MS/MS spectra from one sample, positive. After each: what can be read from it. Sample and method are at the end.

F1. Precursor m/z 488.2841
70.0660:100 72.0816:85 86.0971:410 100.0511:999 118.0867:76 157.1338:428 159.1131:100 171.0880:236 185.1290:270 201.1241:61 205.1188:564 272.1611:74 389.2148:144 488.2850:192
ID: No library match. No confident formula. Low-mass fragments fit 171.0880 C6H11N4O2+, 118.0867 C5H12NO2+, 86.0971 C5H12N+, 72.0816 C4H10N+, 70.0660 C4H8N+. Commonly read as 86.0971 (leucine or isoleucine immonium), though other structures fit. tR 550 s.

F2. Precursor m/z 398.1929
70.0669:30 110.0718:46[C5H8N3+] 316.1664:61[C17H22N3O3+ loss of CH6O4] 317.1497:36 318.1821:34 334.1768:169[C17H24N3O4+ loss of CH2O2 + H2O] 337.1765:46[C17H25N2O5+ loss of CH3NO2] 352.1869:999[C17H26N3O5+ loss of CH2O2] 354.2030:38 380.1797:38 398.1916:755[C18H28N3O7+ (precursor)]
ID: Best ion formula, uncertain: C18H28N3O7+. (p = 0.64). tR 552 s.

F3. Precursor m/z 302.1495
70.0660:129[C4H8N+] 89.0604:999 90.0637:396 91.0644:127 116.0711:171[C5H10NO2+ loss of C11H10N2O] 133.0862:478 134.0896:336 135.0907:149 143.1182:140[C7H15N2O+ loss of C9H5NO2] 159.0920:522[C10H11N2+ loss of C6H9NO3] 170.0604:141[C11H8NO+ loss of C5H12N2O2] 284.1830:130 285.1245:300[C16H17N2O3+ loss of NH3] 285.1800:132
ID: Likely trp-pro, NC(Cc1c[nH]c2ccccc12)C(=O)N1CCCC1C(=O)O or a close isomer (C16H19N3O3, [M+H]+). Class: Carboxylic acids and derivatives. A better scan would help confirm this. (p = 0.70). tR 545 s.
Chance of each structure for C16H19N3O3 [M+H]+: trp-pro, NC(Cc1c[nH]c2ccccc12)C(=O)N1CCCC1C(=O)O, p=70% | other, p=30%

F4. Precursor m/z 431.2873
70.0660:999[C4H8N+] 72.0816:496[C4H10N+] 84.0815:282[C5H10N+] 86.0972:873[C5H12N+] 110.0718:137[C5H8N3+] 116.0711:349[C5H10NO2+] 130.0867:122[C6H12NO2+] 170.0605:151[C11H8NO+] 173.1292:100[C8H17N2O2+] 187.1447:687[C9H19N2O2+] 201.1241:97[C9H17N2O3+] 215.1397:229[C10H19N2O3+] 217.1187:585[C9H17N2O4+] 245.1132:152[C10H17N2O5+ loss of C10H22N2O]
ID: Best ion formula, uncertain: C20H39N4O6+. (p = 0.56). tR 549 s.

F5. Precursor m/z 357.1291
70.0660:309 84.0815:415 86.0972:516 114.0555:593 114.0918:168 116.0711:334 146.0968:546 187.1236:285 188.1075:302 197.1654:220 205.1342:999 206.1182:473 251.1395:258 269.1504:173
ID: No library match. Tentative formulas, best first: C15H21N2O8+ 0.45. Low-mass fragments fit 146.0968 C10H12N+, 116.0711 C5H10NO2+, 114.0555 C5H8NO2+, 86.0972 C5H12N+, 84.0815 C5H10N+, 70.0660 C4H8N+. Commonly read as 86.0972 (leucine or isoleucine immonium), 84.0815 (lysine or pipecolate immonium), 70.0660 (proline immonium), though other structures fit. tR 546 s.

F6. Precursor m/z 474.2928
70.0659:229[C4H8N+] 86.0971:690[C5H12N+] 118.0867:162[C5H12NO2+] 139.0869:281[C7H11N2O+] 157.0975:999[C7H13N2O2+] 157.1337:870[C8H17N2O+] 159.1130:186[C7H15N2O2+] 185.1289:447[C9H17N2O2+] 201.1239:289[C9H17N2O3+] 205.1186:925[C8H17N2O4+] 225.1601:546[C12H21N2O2+] 253.1552:199[C13H21N2O3+] 270.1817:286[C13H24N3O3+] 272.1611:129[C12H22N3O4+]
ID: Ion C21H40N5O7+, likely [M+H]+ of C21H39N5O7; structure open. (p = 0.83). tR 549 s.

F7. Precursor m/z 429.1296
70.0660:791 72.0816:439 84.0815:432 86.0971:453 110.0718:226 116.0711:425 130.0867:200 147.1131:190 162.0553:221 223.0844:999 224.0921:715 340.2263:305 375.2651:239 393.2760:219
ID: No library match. Tentative formulas, best first: C21H21N2O8+ 0.37. Low-mass fragments fit 147.1131 C6H15N2O2+, 116.0711 C5H10NO2+, 86.0971 C5H12N+, 84.0815 C5H10N+, 72.0816 C4H10N+, 70.0660 C4H8N+. Commonly read as 86.0971 (leucine or isoleucine immonium), 84.0815 (lysine or pipecolate immonium), 70.0660 (proline immonium), though other structures fit. tR 547 s.

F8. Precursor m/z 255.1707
69.0708:97[C5H9+ loss of C8H14N2O3] 70.0660:138[C4H8N+ loss of C9H15NO3] 81.0707:127[C6H9+ loss of C7H14N2O3] 84.0816:258[C5H10N+ loss of C8H13NO3] 97.0655:72[C6H9O+ loss of C7H14N2O2] 107.0862:123[C8H11+ loss of C5H12N2O3] 191.1188:97[C11H15N2O+ loss of C2H8O2] 193.1229:404[C12H17O2+ loss of CH6N2O] 201.1283:84 209.1286:111[C11H17N2O2+ loss of C2H6O] 211.1335:999[C12H19O3+ loss of CH4N2] 219.1385:72 237.1472:97 255.1712:869[C13H23N2O3+ (precursor)]
ID: Best ion formula, uncertain: C13H23N2O3+. A better scan would help confirm this. (p = 0.85). tR 550 s.

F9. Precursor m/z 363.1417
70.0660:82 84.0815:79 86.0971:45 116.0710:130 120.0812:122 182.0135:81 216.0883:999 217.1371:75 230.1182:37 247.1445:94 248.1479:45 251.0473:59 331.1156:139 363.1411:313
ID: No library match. Tentative formulas, best first: C15H27N2O4S2+ 0.41. Precursor loses CH4O to 331.1156. Low-mass fragments fit 120.0812 C8H10N+, 116.0710 C5H10NO2+, 84.0815 C5H10N+, 70.0660 C4H8N+. tR 553 s.

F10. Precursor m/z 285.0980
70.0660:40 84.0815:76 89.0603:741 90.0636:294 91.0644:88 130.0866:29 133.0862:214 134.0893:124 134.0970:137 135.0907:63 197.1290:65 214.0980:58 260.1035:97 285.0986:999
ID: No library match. No confident formula. Low-mass fragments fit 134.0970 C9H12N+, 89.0603 C4H9O2+, 84.0815 C5H10N+, 70.0660 C4H8N+. Commonly read as 89.0603 (polyethylene glycol unit), though other structures fit. tR 547 s.

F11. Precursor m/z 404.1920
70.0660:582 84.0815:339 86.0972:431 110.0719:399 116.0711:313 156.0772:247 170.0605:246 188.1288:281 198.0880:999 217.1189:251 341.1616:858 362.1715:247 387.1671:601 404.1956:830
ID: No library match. Tentative formulas, best first: C19H26N5O5+ 0.14. Precursor loses NH3 to 387.1671. Low-mass fragments fit 156.0772 C6H10N3O2+, 116.0711 C5H10NO2+, 86.0972 C5H12N+, 84.0815 C5H10N+, 70.0660 C4H8N+. Commonly read as 86.0972 (leucine or isoleucine immonium), 84.0815 (lysine or pipecolate immonium), 70.0660 (proline immonium), though other structures fit. tR 546 s.

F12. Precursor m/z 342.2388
70.0660:646[C4H8N+] 72.0816:67[C4H10N+] 84.0816:294[C5H10N+] 86.0972:326[C5H12N+] 110.0719:98[C5H8N3+] 114.0668:182[C4H8N3O+] 116.0711:447[C5H10NO2+] 129.1027:999[C6H13N2O+] 183.1497:74[C10H19N2O+ loss of C7H13NO3] 209.1654:67[C12H21N2O+ loss of C5H11NO3] 210.1495:90[C12H20NO2+ loss of C5H12N2O2] 227.1760:135[C12H23N2O2+ loss of C5H9NO2] 229.1553:605[C11H21N2O3+ loss of C6H11NO] 238.0869:80
ID: Ion C17H32N3O4+, likely [M+H]+ of C17H31N3O4; structure open. Class: Carboxylic acids and derivatives. (p = 0.95). tR 548 s.
Chance of each structure for C17H31N3O4 [M+H]+: diprotin A, CCC(C)C(N)C(=O)N1CCCC1C(=O)NC(C(=O)O)C(C)CC, p=13% | Ile-Leu-Pro, CCC(C)C(N)C(=O)NC(CC(C)C)C(=O)N1CCCC1C(=O)O, p=5% | Ile-Ile-Pro, CCC(C)C(N)C(=O)NC(C(=O)N1CCCC1C(=O)O)C(C)CC, p=4% | other, p=78%

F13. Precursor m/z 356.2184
70.0660:110[C4H8N+] 84.0815:145[C5H10N+] 110.0718:243[C5H8N3+] 114.0667:243[C4H8N3O+] 148.1124:102[C10H14N+] 152.0822:146[C7H10N3O+] 156.0771:103[C6H10N3O2+] 198.0879:142[C8H12N3O3+ loss of C9H18O2] 253.1915:85[C14H25N2O2+ loss of C3H5NO3] 268.2026:451[C14H26N3O2+ loss of C3H4O3] 310.2132:352[C16H28N3O3+ loss of CH2O2] 314.2082:324[C15H28N3O4+ loss of C2H2O] 338.2076:97[C17H28N3O4+ loss of H2O] 356.2186:999[C17H30N3O5+ (precursor)]
ID: Tentatively N(alpha)-acetyl-N(tele)-(1,4-dihydroxynonan-3-yl)-histidine, CCCCCC(O)C(CCO)n1cnc(CC(NC(C)=O)C(=O)O)c1 (C17H29N3O5, [M+H]+). Class: Carboxylic acids and derivatives. (p = 0.56). tR 553 s.
Chance of each structure for C17H29N3O5 [M+H]+: N(alpha)-acetyl-N(tele)-(1,4-dihydroxynonan-3-yl)-histidine, CCCCCC(O)C(CCO)n1cnc(CC(NC(C)=O)C(=O)O)c1, p=56% | other, p=44%

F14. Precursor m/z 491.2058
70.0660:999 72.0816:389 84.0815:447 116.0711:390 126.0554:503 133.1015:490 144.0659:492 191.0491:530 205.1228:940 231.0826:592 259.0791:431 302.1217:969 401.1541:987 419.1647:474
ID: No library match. No confident formula. Low-mass fragments fit 144.0659 C6H10NO3+, 133.1015 C10H13+, 116.0711 C5H10NO2+, 84.0815 C5H10N+, 72.0816 C4H10N+, 70.0660 C4H8N+. Commonly read as 84.0815 (lysine or pipecolate immonium), 70.0660 (proline immonium), though other structures fit. tR 545 s.

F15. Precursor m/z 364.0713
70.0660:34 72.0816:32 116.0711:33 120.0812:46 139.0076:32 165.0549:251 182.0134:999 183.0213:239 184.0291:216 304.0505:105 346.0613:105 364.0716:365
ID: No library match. Tentative formulas, best first: C13H18NO9S+ 0.10. Precursor loses H2O to 346.0613, C2H4O2 to 304.0505. tR 549 s.

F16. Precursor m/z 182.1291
112.1126:14[C7H14N+ loss of C2H2N2O] 113.9642:65 123.0445:97 123.0809:11[C8H11O+ loss of CH5N3] 124.0514:11[C5H6N3O+ loss of C4H10] 126.0666:103[C5H8N3O+ loss of C4H8] 131.9745:12 136.0761:32[C8H10NO+ loss of CH6N2] 139.0744:115[C6H9N3O+•] 140.0822:59[C6H10N3O+ loss of C3H6] 141.9589:17 164.0708:15 165.0550:16 182.1292:999[C9H16N3O+ (precursor)]
ID: Ion C9H16N3O+, likely [M+H]+ of C9H15N3O; structure open. (p = 0.76). tR 552 s.

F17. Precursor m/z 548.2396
70.0659:999[C4H8N+] 86.0971:61[C5H12N+] 127.0869:66[C6H11N2O+] 155.0816:441[C7H11N2O2+] 159.0766:177[C6H11N2O3+] 162.0221:60 173.0923:32 177.0873:45[C6H13N2O4+] 229.1009:30 229.1548:52[C11H21N2O3+] 247.1113:204 256.1293:453 274.1400:486
ID: Best ion formula, uncertain: C22H38N5O9S+. (p = 0.77). tR 551 s.

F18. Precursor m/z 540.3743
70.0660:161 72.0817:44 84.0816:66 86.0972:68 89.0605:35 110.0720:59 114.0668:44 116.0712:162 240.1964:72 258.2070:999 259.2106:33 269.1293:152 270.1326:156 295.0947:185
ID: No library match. No confident formula. Low-mass fragments fit 116.0712 C5H10NO2+, 86.0972 C5H12N+, 84.0816 C5H10N+, 70.0660 C4H8N+. Commonly read as 70.0660 (proline immonium), though other structures fit. tR 546 s.

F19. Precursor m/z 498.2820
70.0660:459[C4H8N+] 72.0817:84[C4H10N+] 84.0815:131[C5H10N+] 86.0972:142[C5H12N+] 110.0719:215[C5H8N3+] 112.0876:48[C5H10N3+] 116.0711:131[C5H10NO2+] 156.0772:265[C6H10N3O2+] 213.1240:233[C10H17N2O3+] 270.1094:71[C11H16N3O5+] 452.2773:256[C23H38N3O6+ loss of CH2O2] 454.2948:50[C23H40N3O6+ loss of CO2] 480.2727:94[C24H38N3O7+ loss of H2O] 498.2837:999[C24H40N3O8+ (precursor)]
ID: Best ion formula, uncertain: C24H40N3O8+. Class: Carboxylic acids and derivatives. A better scan would help confirm this. (p = 0.74). tR 551 s.

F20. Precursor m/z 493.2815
98.0969:186[C6H12N+] 100.0762:98[C5H10NO+] 112.1125:70[C7H14N+] 129.1389:93[C7H17N2+] 155.1180:287[C8H15N2O+] 214.1917:184[C11H24N3O+] 229.2024:315[C11H25N4O+] 251.0705:192[C16H11O3+] 265.0861:540 322.1444:85[C20H20NO3+ loss of C8H17N3O] 450.2399:108[C26H32N3O4+ loss of C2H5N] 464.2554:199[C27H34N3O4+ loss of CH3N] 476.2556:106[C28H34N3O4+ loss of NH3] 493.2816:999[C28H37N4O4+ (precursor)]
ID: [M+H]+ of C28H36N4O4; a weak lead is O=C1C2c3cc(ccc3OC2c2ccc(O)cc2)C2CC(O)=NCCCN1CCCCNCCCN2 or something close to it. Class: 2-arylbenzofuran flavonoids. (p = 0.52). tR 552 s.
Chance of each structure for C28H36N4O4 [M+H]+: O=C1C2c3cc(ccc3OC2c2ccc(O)cc2)C2CC(O)=NCCCN1CCCCNCCCN2, p=35% | O=C1CC2NCCCNCCCCN(CCCN1)C(=O)C=Cc1ccc(O)c(c1)Oc1ccc2cc1, p=12% | O=C1CC2NCCCNCCCCN(CCCN1)C(=O)C1c3c(cccc32)OC1c1ccc(O)cc1, p=11% | O=C1CC2NCCCCNCCCN(CCCN1)C(=O)C1c3cc2ccc3OC1c1ccc(O)cc1, p=6% | other, p=36%

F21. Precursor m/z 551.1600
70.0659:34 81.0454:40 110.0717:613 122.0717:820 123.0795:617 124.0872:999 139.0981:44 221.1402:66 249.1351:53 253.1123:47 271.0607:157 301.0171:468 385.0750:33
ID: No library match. No confident formula. Low-mass fragments fit 124.0872 C6H10N3+, 122.0717 C6H8N3+, 110.0717 C5H8N3+. Commonly read as 110.0717 (histidine immonium), though other structures fit. tR 549 s.

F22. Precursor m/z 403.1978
70.0660:999[C4H8N+] 84.0816:361[C5H10N+] 86.0972:911[C5H12N+] 110.0719:240[C5H8N3+] 116.0711:486[C5H10NO2+] 129.0663:611[C5H9N2O2+] 130.0655:344[C9H8N+] 132.0812:452[C9H10N+] 156.0772:429[C6H10N3O2+] 159.0921:593[C10H11N2+] 170.0605:927[C11H8NO+] 187.0872:503[C11H11N2O+] 217.1189:864[C9H17N2O4+ loss of C11H10N2O] 260.1400:658[C14H18N3O2+ loss of C6H9NO3]
ID: [M+H]+ of C20H26N4O5; a weak lead is CC(O)C(NC(=O)C(N)Cc1c[nH]c2ccccc12)C(=O)N1CCCC1C(=O)O or something close to it. Class: Carboxylic acids and derivatives. (p = 0.52). tR 547 s.
Chance of each structure for C20H26N4O5 [M+H]+: CC(O)C(NC(=O)C(N)Cc1c[nH]c2ccccc12)C(=O)N1CCCC1C(=O)O, p=39% | CC(O)C(NC(=O)C1CCCN1C(=O)C(N)Cc1c[nH]c2ccccc12)C(=O)O, p=4% | CC(O)C(NC(=O)C(Cc1c[nH]c2ccccc12)NC(=O)C1CCCN1)C(=O)O, p=4% | other, p=53%

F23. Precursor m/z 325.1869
70.0660:124[C4H8N+] 84.0815:190[C5H10N+] 86.0972:84[C5H12N+] 116.0711:70[C5H10NO2+] 149.0712:74[C8H9N2O+ loss of C7H16N2O3] 166.0981:112[C8H12N3O+ loss of C7H13NO3] 177.0664:669[C9H9N2O2+ loss of C6H16N2O2] 194.0932:325[C9H12N3O2+ loss of C6H13NO2] 195.0803:75 236.0381:265 262.1556:999[C14H20N3O2+ loss of CH5NO2] 290.1506:111[C15H20N3O3+ loss of H2O + NH3] 308.1612:808[C15H22N3O4+ loss of NH3] 325.1846:87
ID: Ion C15H25N4O4+, likely [M+H]+ of C15H24N4O4; structure open. Class: Carboxylic acids and derivatives. A better scan would help confirm this. (p = 0.84). tR 548 s.
Chance of each structure for C15H24N4O4 [M+H]+: CC(C)Cc1cc(C(=O)NC(CCCCN)C(=O)O)nc(=O)[nH]1 (in silico), p=10% | other, p=90%

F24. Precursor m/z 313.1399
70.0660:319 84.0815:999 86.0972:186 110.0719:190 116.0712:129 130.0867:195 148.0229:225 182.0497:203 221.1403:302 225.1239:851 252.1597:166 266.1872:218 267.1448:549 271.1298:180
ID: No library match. No confident formula. Precursor loses C2H2O to 271.1298. Low-mass fragments fit 116.0712 C5H10NO2+, 86.0972 C5H12N+, 84.0815 C5H10N+, 70.0660 C4H8N+. Commonly read as 86.0972 (leucine or isoleucine immonium), 84.0815 (lysine or pipecolate immonium), 70.0660 (proline immonium), though other structures fit. tR 552 s.

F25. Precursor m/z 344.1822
70.0660:213[C4H8N+] 84.0815:71[C5H10N+] 86.0971:198[C5H12N+] 116.0711:999[C5H10NO2+] 129.1027:131[C6H13N2O+] 130.1063:67 201.1239:400[C9H17N2O3+ loss of C6H9NO3]
ID: [M+H]+ of C15H25N3O6; a weak lead is Asp-Ile-Pro, CCC(C)C(NC(=O)C(N)CC(=O)O)C(=O)N1CCCC1C(=O)O or something close to it. Class: Carboxylic acids and derivatives. (p = 0.56). tR 550 s.
Chance of each structure for C15H25N3O6 [M+H]+: Asp-Ile-Pro, CCC(C)C(NC(=O)C(N)CC(=O)O)C(=O)N1CCCC1C(=O)O, p=56% | Asp-Leu-Pro, CC(C)CC(NC(=O)C(N)CC(=O)O)C(=O)N1CCCC1C(=O)O, p=5% | other, p=39%

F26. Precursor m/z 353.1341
70.0660:528[C4H8N+] 72.0817:175[C4H10N+] 84.0815:863[C5H10N+] 86.0971:289[C5H12N+] 110.0718:212 116.0711:311[C5H10NO2+] 128.0710:203[C6H10NO2+] 130.0867:307[C6H12NO2+] 139.0505:186[C6H7N2O2+] 164.0709:214[C9H10NO2+ loss of C7H11NO5] 271.1086:231[C15H15N2O3+ loss of CH6O4] 287.1038:178[C15H15N2O4+ loss of CH6O3] 290.1032:999[C15H16NO5+ loss of CH5NO2] 307.1661:226
ID: Best ion formula, uncertain: C16H21N2O7+. A better scan would help confirm this. (p = 0.89). tR 547 s.

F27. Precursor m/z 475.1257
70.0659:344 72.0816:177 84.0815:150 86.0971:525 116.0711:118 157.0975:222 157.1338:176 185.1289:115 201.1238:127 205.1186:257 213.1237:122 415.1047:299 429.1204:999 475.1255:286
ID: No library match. Tentative formulas, best first: C24H19N4O7+ 0.52. The first would be C24H18N4O7 as [M+H]+. If C24H19N4O7+: peaks explained: 429.1204 C23H17N4O5+, 415.1047 C22H15N4O5+, 70.0659 C4H8N+. Precursor loses CH2O2 to 429.1204, C2H4O2 to 415.1047. tR 551 s.

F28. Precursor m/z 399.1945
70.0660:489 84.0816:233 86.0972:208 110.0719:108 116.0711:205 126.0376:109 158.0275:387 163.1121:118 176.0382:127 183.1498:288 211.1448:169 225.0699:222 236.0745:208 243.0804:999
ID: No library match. Tentative formulas, best first: C19H31N2O5S+ 0.16. Low-mass fragments fit 116.0711 C5H10NO2+, 86.0972 C5H12N+, 84.0816 C5H10N+, 70.0660 C4H8N+. Commonly read as 86.0972 (leucine or isoleucine immonium), 84.0816 (lysine or pipecolate immonium), 70.0660 (proline immonium), though other structures fit. tR 547 s.

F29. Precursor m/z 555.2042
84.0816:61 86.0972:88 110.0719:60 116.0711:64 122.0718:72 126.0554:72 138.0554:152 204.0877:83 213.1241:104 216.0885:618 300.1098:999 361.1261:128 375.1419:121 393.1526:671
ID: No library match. Tentative formulas, best first: C21H35N2O15+ 0.69. If C21H35N2O15+: fragment formulas: 393.1526 C15H25N2O10+, 375.1419 C15H23N2O9+, 361.1261 C14H21N2O9+, 300.1098 C13H18NO7+, 216.0885 C9H14NO5+, 213.1241 C10H17N2O3+, 204.0877 C8H14NO5+, 138.0554 C7H8NO2+, 126.0554 C6H8NO2+, 116.0711 C5H10NO2+, 86.0972 C5H12N+, 84.0816 C5H10N+. Precursor loses C6H10O5 to 393.1526, C6H12O6 to 375.1419. tR 546 s.

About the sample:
Species: Mus musculus
Acquired on: Q-Exactive
Study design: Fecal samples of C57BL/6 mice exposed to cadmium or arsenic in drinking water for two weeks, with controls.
Sample: time: 2 weeks exposure; medium: drinking water; strain: C57BL/6; material: feces; method: nanoLC Q-Exactive positive DDA
Project: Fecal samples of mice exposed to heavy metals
